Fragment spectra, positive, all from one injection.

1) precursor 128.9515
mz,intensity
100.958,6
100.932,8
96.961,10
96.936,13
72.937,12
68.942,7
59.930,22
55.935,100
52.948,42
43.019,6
Reads as inorganic or metal-containing ion.

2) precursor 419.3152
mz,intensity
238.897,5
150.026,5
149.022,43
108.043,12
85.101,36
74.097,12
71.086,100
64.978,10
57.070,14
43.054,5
Ion formula probably C26H43O4+. This spectrum alone may not be enough to confirm it.

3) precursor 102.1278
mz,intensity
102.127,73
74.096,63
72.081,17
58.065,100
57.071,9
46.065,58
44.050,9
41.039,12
Likely Triethylamine, CCN(CC)CC (C6H15N, [M+H]+).
Chance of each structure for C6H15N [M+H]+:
- Triethylamine, CCN(CC)CC 0.80
- not listed 0.20

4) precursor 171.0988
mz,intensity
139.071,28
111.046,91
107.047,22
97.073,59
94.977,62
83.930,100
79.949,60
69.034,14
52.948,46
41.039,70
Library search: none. No formula scored well.

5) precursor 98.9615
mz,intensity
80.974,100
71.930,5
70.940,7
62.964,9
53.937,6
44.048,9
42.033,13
Reads as inorganic or metal-containing ion.

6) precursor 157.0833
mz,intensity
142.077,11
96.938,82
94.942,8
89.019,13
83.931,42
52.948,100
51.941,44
Reads as inorganic or metal-containing ion.

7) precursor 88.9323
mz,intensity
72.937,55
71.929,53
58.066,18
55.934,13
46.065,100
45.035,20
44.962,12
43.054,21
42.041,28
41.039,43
Reads as iron adduct ion (FeHO2+).

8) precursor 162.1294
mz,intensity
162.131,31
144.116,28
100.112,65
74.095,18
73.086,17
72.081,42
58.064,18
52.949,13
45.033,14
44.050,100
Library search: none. No formula scored well. Small ions: 100.112 C6H14N+, 72.081 C4H10N+, 44.050 C2H6N+.

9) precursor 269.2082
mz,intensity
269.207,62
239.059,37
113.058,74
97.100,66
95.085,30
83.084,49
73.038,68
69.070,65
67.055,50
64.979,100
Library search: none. No formula scored well. Small ions: 97.100 C7H13+, 69.070 C5H9+, 67.055 C5H7+.

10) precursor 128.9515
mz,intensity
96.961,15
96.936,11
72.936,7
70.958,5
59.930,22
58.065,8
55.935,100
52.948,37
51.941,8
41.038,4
Reads as inorganic or metal-containing ion.

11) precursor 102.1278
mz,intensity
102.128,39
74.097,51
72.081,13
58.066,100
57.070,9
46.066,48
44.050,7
Likely Triethylamine, CCN(CC)CC (C6H15N, [M+H]+).
Chance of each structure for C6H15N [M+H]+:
- Triethylamine, CCN(CC)CC 0.80
- not listed 0.20

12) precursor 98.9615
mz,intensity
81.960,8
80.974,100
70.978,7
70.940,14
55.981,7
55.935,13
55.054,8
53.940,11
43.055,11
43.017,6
Reads as inorganic or metal-containing ion.

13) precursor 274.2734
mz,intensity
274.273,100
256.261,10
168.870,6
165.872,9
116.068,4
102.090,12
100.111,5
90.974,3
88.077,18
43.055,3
Composition C16H36NO2+; not identified further.

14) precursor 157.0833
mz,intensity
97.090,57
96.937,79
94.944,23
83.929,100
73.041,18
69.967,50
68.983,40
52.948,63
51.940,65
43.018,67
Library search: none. No formula scored well.

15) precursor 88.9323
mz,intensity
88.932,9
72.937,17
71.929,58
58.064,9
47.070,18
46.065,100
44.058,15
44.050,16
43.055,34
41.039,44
Reads as iron adduct ion (FeHO2+).

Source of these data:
Organism: Homo sapiens
Instrument: 6545 Q-TOF LC/MS
Data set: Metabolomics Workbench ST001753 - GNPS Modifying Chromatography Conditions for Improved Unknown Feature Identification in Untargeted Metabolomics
